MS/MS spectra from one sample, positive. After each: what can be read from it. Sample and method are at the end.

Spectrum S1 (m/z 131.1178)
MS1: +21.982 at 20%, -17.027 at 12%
46.029;20 = CH4NO+
58.029;14 = C2H4NO+
69.070;36 = C5H9+
72.081;15 = C4H10N+
84.081;22 = C5H10N+
85.084;100
86.096;68 = C5H12N+
103.055;20
114.091;32 = C6H12NO+
131.117;15 = C6H15N2O+ precursor
What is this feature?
Ion C6H15N2O+, likely [M+H]+ of C6H14N2O; structure open. Class: Carboxylic acids and derivatives. It comes off at 897 s. CE 50.
Possible structures for C6H14N2O [M+H]+ (probability): N-(5-aminopentyl)formamide, NCCCCCNC=O 0.45; none of these 0.55

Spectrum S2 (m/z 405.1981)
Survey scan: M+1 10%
70.065;18 = C4H8N+
84.081;100 = C5H10N+
94.056;7
129.103;31 = C6H13N2O+
137.941;8
378.959;7
What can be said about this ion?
[M+H]+ of C16H28N4O8; a weak lead is Lys-Glu-Glu, NCCCCC(N)C(=O)NC(CCC(=O)O)C(=O)NC(CCC(=O)O)C(=O)O or something close to it. It comes off at 897 s. CE 50.
Possible structures for C16H28N4O8 [M+H]+ (probability): Lys-Glu-Glu, NCCCCC(N)C(=O)NC(CCC(=O)O)C(=O)NC(CCC(=O)O)C(=O)O 0.18; Glu-Lys-Glu, NCCCCC(NC(=O)C(N)CCC(=O)O)C(=O)NC(CCC(=O)O)C(=O)O 0.06; none of these 0.76

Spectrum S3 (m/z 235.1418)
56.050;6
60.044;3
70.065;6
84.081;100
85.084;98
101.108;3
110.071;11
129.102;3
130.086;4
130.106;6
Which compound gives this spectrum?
Fragments with one fitting formula: 84.081 C5H10N+, 70.065 C4H8N+, 56.050 C3H6N+. The spectrum may be mixed. It comes off at 898 s. CE 50.

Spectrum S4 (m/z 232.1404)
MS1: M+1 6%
60.056;15
70.065;100 = C4H8N+
72.081;8 = C4H10N+
86.096;6 = C5H12N+
87.100;5
112.087;6 = C5H10N3+
172.108;5 = C7H14N3O2+
173.093;5 = C7H13N2O3+
215.113;7 = C8H15N4O3+
232.141;10 = C8H18N5O3+ precursor
Which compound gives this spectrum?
[M+H]+ of C8H17N5O3; a weak lead is Arginylglycine, N=C(N)NCCCC(N)C(=O)NCC(=O)O or something close to it. Class: Carboxylic acids and derivatives. It comes off at 898 s. CE 50.
Possible structures for C8H17N5O3 [M+H]+ (probability): Arginylglycine, N=C(N)NCCCC(N)C(=O)NCC(=O)O 0.64; none of these 0.36

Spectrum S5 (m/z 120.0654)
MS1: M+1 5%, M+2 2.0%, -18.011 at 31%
56.049;63 = C3H6N+
57.033;5 = C3H5O+
74.060;58 = C3H8NO+
77.038;7
84.044;4
91.054;9
93.070;19
102.055;10 = C4H8NO2+
103.054;100
105.044;3
Best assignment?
Ion formula C4H10NO3+; adduct and structure open. Class: Carboxylic acids and derivatives. It comes off at 898 s. CE 50.

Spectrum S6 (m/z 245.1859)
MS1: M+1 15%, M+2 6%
66.897;3
69.070;8 = C5H9+
70.065;28 = C4H8N+
72.080;3
84.081;10 = C5H10N+
86.096;100 = C5H12N+
100.076;4 = C5H10NO+
112.112;6 = C7H14N+
145.117;3
181.098;4
Identity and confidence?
[M+H]+ of C12H24N2O3; a weak lead is H-Leu-Ile-OH, CCC(C)C(NC(=O)C(N)CC(C)C)C(=O)O or something close to it. Class: Carboxylic acids and derivatives. It comes off at 898 s. CE 50.

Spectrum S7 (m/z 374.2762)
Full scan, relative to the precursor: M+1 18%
70.065;8 = C4H8N+
84.081;100 = C5H10N+
129.102;41 = C6H13N2O+
130.086;13 = C6H12NO2+
147.112;7
246.184;6
Best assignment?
[M+H]+ of C17H35N5O4; a weak lead is lysylvalyllysine, CC(C)C(NC(=O)C(N)CCCCN)C(=O)NC(CCCCN)C(=O)O or something close to it. Class: Polypeptides. It comes off at 898 s. CE 50.
Possible structures for C17H35N5O4 [M+H]+ (probability): lysylvalyllysine, CC(C)C(NC(=O)C(N)CCCCN)C(=O)NC(CCCCN)C(=O)O 0.38; none of these 0.62

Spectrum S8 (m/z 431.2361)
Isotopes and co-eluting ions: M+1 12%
70.065;100 = C4H8N+
83.974;34
84.080;59 = C5H10N+
115.087;46 = C5H11N2O+
130.050;35 = C5H8NO3+
Annotation?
Ion C16H31N8O6+, likely [M+H]+ of C16H30N8O6; structure open. Class: Polypeptides. A better scan would help confirm this. It comes off at 899 s. CE 50.

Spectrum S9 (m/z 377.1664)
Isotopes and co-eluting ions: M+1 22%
84.081;100 = C5H10N+
129.102;33 = C6H13N2O+
130.086;18 = C6H12NO2+
135.038;16
258.149;15
299.212;15
348.148;13
Best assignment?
[M+H]+ of C14H24N4O8; a weak lead is aspartylaspartyllysine, NCCCCC(NC(=O)C(CC(=O)O)NC(=O)C(N)CC(=O)O)C(=O)O or something close to it. Class: Polypeptides. A better scan would help confirm this. It comes off at 899 s. CE 50.
Possible structures for C14H24N4O8 [M+H]+ (probability): Lys-Asp-Asp, NCCCCC(N)C(=O)NC(CC(=O)O)C(=O)NC(CC(=O)O)C(=O)O 0.30; aspartylaspartyllysine, NCCCCC(NC(=O)C(CC(=O)O)NC(=O)C(N)CC(=O)O)C(=O)O 0.14; Asp-Lys-Asp, NCCCCC(NC(=O)C(N)CC(=O)O)C(=O)NC(CC(=O)O)C(=O)O 0.07; none of these 0.49

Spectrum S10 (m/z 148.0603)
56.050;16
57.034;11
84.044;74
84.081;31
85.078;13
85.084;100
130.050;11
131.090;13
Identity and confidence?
Ion formula C5H10NO4+; adduct and structure open. Possibly formed in the source. The spectrum may be mixed. It comes off at 899 s. CE 50.

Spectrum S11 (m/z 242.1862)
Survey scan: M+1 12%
84.081;100 = C5H10N+
85.040;28 = C3H5N2O+
86.097;49 = C5H12N+
112.076;24 = C6H10NO+
113.107;28 = C6H13N2+
129.102;26 = C6H13N2O+
141.101;32 = C7H13N2O+
196.061;44
197.164;32 = C11H21N2O+
225.160;100 = C12H21N2O2+
Annotation?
Ion C12H24N3O2+, likely [M+H]+ of C12H23N3O2; structure open. It comes off at 899 s. CE 50.
Possible structures for C12H23N3O2 [M+H]+ (probability): 3-(4-aminobutyl)-6-(2-methylpropyl)piperazine-2,5-dione, CC(C)CC1NC(=O)C(CCCCN)NC1=O 0.23; 3-(4-aminobutyl)-6-[(2S)-butan-2-yl]piperazine-2,5-dione, CCC(C)C1NC(=O)C(CCCCN)NC1=O (in silico) 0.04; none of these 0.73

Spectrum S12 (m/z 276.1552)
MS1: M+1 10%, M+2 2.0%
56.050;4 = C3H6N+
70.065;4
84.044;3
84.081;100 = C5H10N+
101.108;2
129.103;6 = C6H13N2O+
147.113;2
Which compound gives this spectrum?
[M+H]+ of C11H21N3O5; a weak lead is lysylglutamic acid, NCCCCC(N)C(=O)NC(CCC(=O)O)C(=O)O or something close to it. Class: Carboxylic acids and derivatives. It comes off at 899 s. CE 50.
Possible structures for C11H21N3O5 [M+H]+ (probability): lysylglutamic acid, NCCCCC(N)C(=O)NC(CCC(=O)O)C(=O)O 0.54; gamma-Glutamyllysine, NCCCCC(NC(=O)CCC(N)C(=O)O)C(=O)O 0.03; none of these 0.43

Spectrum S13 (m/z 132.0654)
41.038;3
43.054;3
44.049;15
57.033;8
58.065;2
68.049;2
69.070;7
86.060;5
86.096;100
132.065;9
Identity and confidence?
Ion formula C5H10NO3+; adduct and structure open. Some main peaks are unassigned, so the spectrum may be mixed. The spectrum may be mixed. It comes off at 899 s. CE 50.

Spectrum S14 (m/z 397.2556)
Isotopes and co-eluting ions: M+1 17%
69.070;3
83.060;5 = C4H7N2+
84.081;48 = C5H10N+
86.096;14 = C5H12N+
95.060;6 = C5H7N2+
110.071;100 = C5H8N3+
129.102;40 = C6H13N2O+
156.077;90 = C6H10N3O2+
231.124;7
284.172;4
What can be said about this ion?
[M+H]+ of C18H32N6O4; a weak lead is CC(C)CC(NC(=O)C(Cc1cnc[nH]1)NC(=O)C(N)CCCCN)C(=O)O or something close to it. Class: Polypeptides. It comes off at 900 s. CE 50.

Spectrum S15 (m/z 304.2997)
58.065;30 = C3H8N+
60.056;15
70.065;100 = C4H8N+
84.045;5
91.054;96 = C7H7+
112.087;10
175.119;17
212.237;21 = C14H30N+
287.135;10
304.300;32 = C21H38N+ precursor
What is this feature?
[M]+ of C21H38N; a weak lead is Benzododecinium, CCCCCCCCCCCC[N+](C)(C)Cc1ccccc1 or something close to it. The call may need more than this one scan. The spectrum may be mixed. It comes off at 900 s. CE 50.
Possible structures for C21H38N [M]+ (probability): Benzododecinium, CCCCCCCCCCCC[N+](C)(C)Cc1ccccc1 0.50; none of these 0.50

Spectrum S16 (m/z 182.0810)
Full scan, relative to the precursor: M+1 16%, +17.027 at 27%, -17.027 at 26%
61.092;31
91.054;70 = C7H7+ benzyl/tropylium
108.870;25
119.049;58 = C8H7O+
123.045;88 = C7H7O2+
136.076;100 = C8H10NO+ tyrosine immonium
What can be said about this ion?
[M+H]+ of C9H11NO3, probably Tyrosine, NC(Cc1ccc(O)cc1)C(=O)O. Class: Carboxylic acids and derivatives. It comes off at 901 s. CE 50.
Possible structures for C9H11NO3 [M+H]+ (probability): Tyrosine, NC(Cc1ccc(O)cc1)C(=O)O 0.90; none of these 0.10

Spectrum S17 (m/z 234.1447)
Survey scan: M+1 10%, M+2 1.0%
56.049;3
60.044;5 = C2H6NO+
70.065;5 = C4H8N+
84.081;100 = C5H10N+
129.102;7 = C6H13N2O+
130.086;4 = C6H12NO2+
147.113;3
Which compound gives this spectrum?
Likely Seryl-lysine, NCCCCC(NC(=O)C(N)CO)C(=O)O or a close isomer (C9H19N3O4, [M+H]+). Class: Carboxylic acids and derivatives. It comes off at 901 s. CE 50.
Possible structures for C9H19N3O4 [M+H]+ (probability): Seryl-lysine, NCCCCC(NC(=O)C(N)CO)C(=O)O 0.77; none of these 0.23

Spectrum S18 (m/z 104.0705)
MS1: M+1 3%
45.033;4 = C2H5O+
56.049;100 = C3H6N+
57.034;6 = C3H5O+
58.065;9 = C3H8N+
61.011;57
69.033;4 = C4H5O+
74.060;3
87.044;8 = C4H7O2+
104.071;9 = C4H10NO2+ precursor
Identity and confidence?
Ion C4H10NO2+, likely [M+H]+ of C4H9NO2; structure open. It comes off at 901 s. CE 50.
Possible structures for C4H9NO2 [M+H]+ (probability): (3-aminooxetan-3-yl)methanol, NC1(CO)COC1 0.11; none of these 0.89

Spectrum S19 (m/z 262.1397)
56.049;6 = C3H6N+
60.055;7
70.065;74 = C4H8N+
84.081;100 = C5H10N+
85.069;4
85.084;5
112.087;4 = C5H10N3+
129.103;6 = C6H13N2O+
175.118;6
255.789;3
What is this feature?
[M+H]+ of C10H19N3O5; a weak lead is Alpha-Aspartyl-lysine, NCCCCC(NC(=O)C(N)CC(=O)O)C(=O)O or something close to it. The spectrum may be mixed. It comes off at 901 s. CE 50.

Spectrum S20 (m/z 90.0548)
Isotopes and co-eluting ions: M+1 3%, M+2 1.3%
44.049;100 = C2H6N+
90.055;5 = C3H8NO2+ precursor
What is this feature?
[M+H]+ of C3H7NO2; best candidate, uncertain: Alanine, CC(N)C(=O)O. Class: Carboxylic acids and derivatives. It comes off at 902 s. CE 50.
Possible structures for C3H7NO2 [M+H]+ (probability): Alanine, CC(N)C(=O)O 0.51; Sarcosine, CNCC(=O)O 0.13; none of these 0.36

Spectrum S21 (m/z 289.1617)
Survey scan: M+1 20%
70.065;100 = C4H8N+
134.879;14
137.889;15
289.163;27 = C10H21N6O4+ precursor
Annotation?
Ion C10H21N6O4+, likely [M+H]+ of C10H20N6O4; structure open. Class: Carboxylic acids and derivatives. A better scan would help confirm this. It comes off at 902 s. CE 50.

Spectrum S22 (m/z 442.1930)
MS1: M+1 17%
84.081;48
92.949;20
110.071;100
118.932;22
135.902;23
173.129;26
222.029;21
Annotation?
Candidate ion formulas, none certain: C18H28N5O8+, score 0.17. Fragments with one fitting formula: 110.071 C5H8N3+, 84.081 C5H10N+. It comes off at 902 s. CE 50.

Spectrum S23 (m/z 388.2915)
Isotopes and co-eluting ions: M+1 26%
84.081;100 = C5H10N+
86.096;8 = C5H12N+
129.102;44 = C6H13N2O+
130.057;3
130.086;8 = C6H12NO2+
147.113;10 = C6H15N2O2+
257.739;3
348.693;4
367.254;4
Identity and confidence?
Ion C18H38N5O4+, likely [M+H]+ of C18H37N5O4; structure open. It comes off at 902 s. CE 50.
Possible structures for C18H37N5O4 [M+H]+ (probability): lysylleucyllysine, CC(C)CC(NC(=O)C(N)CCCCN)C(=O)NC(CCCCN)C(=O)O 0.13; leucyllysyllysine, CC(C)CC(N)C(=O)NC(CCCCN)C(=O)NC(CCCCN)C(=O)O 0.04; lysylisoleucyllysine, CCC(C)C(NC(=O)C(N)CCCCN)C(=O)NC(CCCCN)C(=O)O 0.04; none of these 0.79

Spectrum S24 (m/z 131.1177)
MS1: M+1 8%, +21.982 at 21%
58.029;15 = C2H4NO+
60.056;16
69.070;40 = C5H9+
72.081;15 = C4H10N+
84.081;18 = C5H10N+
85.078;13
85.084;100
86.096;76 = C5H12N+
103.054;15
114.091;24 = C6H12NO+
What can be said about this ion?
Ion formula C6H15N2O+; adduct and structure open. Class: Carboxylic acids and derivatives. It comes off at 902 s. CE 50.

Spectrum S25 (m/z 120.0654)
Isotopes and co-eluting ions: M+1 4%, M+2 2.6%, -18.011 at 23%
56.049;63 = C3H6N+
57.033;4 = C3H5O+
74.060;57 = C3H8NO+
77.039;6
84.045;4
91.054;11
93.070;18
95.049;3
102.055;12 = C4H8NO2+
103.054;100
What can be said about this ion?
Ion formula C4H10NO3+; adduct and structure open. Class: Carboxylic acids and derivatives. It comes off at 903 s. CE 50.

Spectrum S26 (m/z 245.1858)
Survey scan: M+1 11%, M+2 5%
56.050;2
58.065;3
69.070;8 = C5H9+
70.065;19 = C4H8N+
84.081;4 = C5H10N+
86.096;100 = C5H12N+
120.081;4 = C8H10N+
132.102;3
202.254;3
Identity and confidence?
[M+H]+ of C12H24N2O3; a weak lead is H-Leu-Ile-OH, CCC(C)C(NC(=O)C(N)CC(C)C)C(=O)O or something close to it. Class: Carboxylic acids and derivatives. It comes off at 903 s. CE 50.

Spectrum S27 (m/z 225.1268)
58.065;100 = C3H8N+
84.044;60 = C4H6NO+
86.096;43 = C5H12N+
168.069;52 = C5H14NO3S+
What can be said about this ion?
Best ion formula, uncertain: C8H21N2O3S+. The spectrum may be mixed. It comes off at 903 s. CE 50.
Possible structures for C8H21N2O3S [M]+ (probability): 3-aminopropyl-dimethyl-(3-sulfopropyl)azanium, C[N+](C)(CCCN)CCCS(=O)(=O)O 0.24; none of these 0.76

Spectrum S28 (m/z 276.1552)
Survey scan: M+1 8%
56.050;3
70.065;2
84.044;2
84.081;100 = C5H10N+
101.107;2
129.102;6 = C6H13N2O+
259.129;3
What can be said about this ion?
[M+H]+ of C11H21N3O5; a weak lead is lysylglutamic acid, NCCCCC(N)C(=O)NC(CCC(=O)O)C(=O)O or something close to it. It comes off at 904 s. CE 50.
Possible structures for C11H21N3O5 [M+H]+ (probability): lysylglutamic acid, NCCCCC(N)C(=O)NC(CCC(=O)O)C(=O)O 0.54; gamma-Glutamyllysine, NCCCCC(NC(=O)CCC(N)C(=O)O)C(=O)O 0.03; none of these 0.43

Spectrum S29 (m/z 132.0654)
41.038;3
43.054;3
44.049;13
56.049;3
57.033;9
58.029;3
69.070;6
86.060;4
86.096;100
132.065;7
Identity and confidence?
Ion formula C5H10NO3+; adduct and structure open. Some main peaks are unassigned, so the spectrum may be mixed. The spectrum may be mixed. It comes off at 904 s. CE 50.

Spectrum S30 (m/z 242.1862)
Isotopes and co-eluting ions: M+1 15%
84.081;86 = C5H10N+
85.039;31 = C3H5N2O+
86.096;47 = C5H12N+
112.076;41 = C6H10NO+
113.108;32
141.103;46 = C7H13N2O+
196.061;31
197.165;32 = C11H21N2O+
225.160;100 = C12H21N2O2+
242.186;27 = C12H24N3O2+ precursor
What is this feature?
Ion C12H24N3O2+, likely [M+H]+ of C12H23N3O2; structure open. It comes off at 904 s. CE 50.
Possible structures for C12H23N3O2 [M+H]+ (probability): 3-(4-aminobutyl)-6-(2-methylpropyl)piperazine-2,5-dione, CC(C)CC1NC(=O)C(CCCCN)NC1=O 0.34; 3-(4-aminobutyl)-6-[(2S)-butan-2-yl]piperazine-2,5-dione, CCC(C)C1NC(=O)C(CCCCN)NC1=O (in silico) 0.12; none of these 0.54

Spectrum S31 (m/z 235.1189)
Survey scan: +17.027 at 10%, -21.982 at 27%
70.065;28 = C4H8N+ pyrrolinium (proline/pyrrolidine immonium)
84.081;46 = C5H10N+
85.084;45
88.949;12
110.071;100 = C5H8N3+ histidine immonium
235.120;41 = C11H15N4O2+ precursor
Identity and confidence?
[M+H]+ of C11H14N4O2, probably Cyclo(his-pro), O=C1C(Cc2cnc[nH]2)N=C(O)C2CCCN12. Class: Carboxylic acids and derivatives. It comes off at 904 s. CE 50.
Possible structures for C11H14N4O2 [M+H]+ (probability): Cyclo(his-pro), O=C1C(Cc2cnc[nH]2)N=C(O)C2CCCN12 0.88; none of these 0.12

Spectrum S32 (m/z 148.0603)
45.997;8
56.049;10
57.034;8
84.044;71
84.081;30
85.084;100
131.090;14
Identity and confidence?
Ion formula C5H10NO4+; adduct and structure open. Possibly formed in the source. Some main peaks are unassigned, so the spectrum may be mixed. The spectrum may be mixed. It comes off at 904 s. CE 50.

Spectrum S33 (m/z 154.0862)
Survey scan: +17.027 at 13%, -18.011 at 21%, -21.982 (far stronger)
47.048;18
108.081;51 = C7H10N+
154.086;100 = C8H12NO2+ precursor
What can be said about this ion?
Ion C8H12NO2+, likely [M+H]+ of C8H11NO2; structure open. A better scan would help confirm this. It comes off at 904 s. CE 50.

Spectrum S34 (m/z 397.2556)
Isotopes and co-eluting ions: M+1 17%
69.070;3
83.060;5 = C4H7N2+
84.081;49 = C5H10N+
86.096;14 = C5H12N+
95.060;5 = C5H7N2+
110.071;100 = C5H8N3+
129.102;37 = C6H13N2O+
156.077;92 = C6H10N3O2+
231.124;5
284.172;3
Identity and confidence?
[M+H]+ of C18H32N6O4; a weak lead is CC(C)CC(NC(=O)C(Cc1cnc[nH]1)NC(=O)C(N)CCCCN)C(=O)O or something close to it. It comes off at 905 s. CE 50.

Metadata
Source: Escherichia coli
Acquired on: Thermo Orbitrap Exploris 240
Sample: time: 0 h; material: culture supernatant; strain: clinical isolate; dose: 4x MIC
Title: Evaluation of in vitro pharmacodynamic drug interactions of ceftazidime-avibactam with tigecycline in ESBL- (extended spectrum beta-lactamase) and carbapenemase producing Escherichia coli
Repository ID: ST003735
